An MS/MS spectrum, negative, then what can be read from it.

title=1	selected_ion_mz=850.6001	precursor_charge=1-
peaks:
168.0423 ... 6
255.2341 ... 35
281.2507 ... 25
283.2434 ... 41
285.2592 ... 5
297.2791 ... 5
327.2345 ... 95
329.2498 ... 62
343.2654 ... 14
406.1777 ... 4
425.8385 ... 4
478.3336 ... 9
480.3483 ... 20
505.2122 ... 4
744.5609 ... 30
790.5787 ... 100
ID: Precursor loses C2H4O2 to 790.5787. It comes off at 627 s. CE 25.

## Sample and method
Sample origin: Homo sapiens
Instrument: ABI Sciex 6600 TripleTOF
Strain: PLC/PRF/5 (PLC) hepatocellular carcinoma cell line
Material: Cultured cells
Genotype: circLARP2 knockout
This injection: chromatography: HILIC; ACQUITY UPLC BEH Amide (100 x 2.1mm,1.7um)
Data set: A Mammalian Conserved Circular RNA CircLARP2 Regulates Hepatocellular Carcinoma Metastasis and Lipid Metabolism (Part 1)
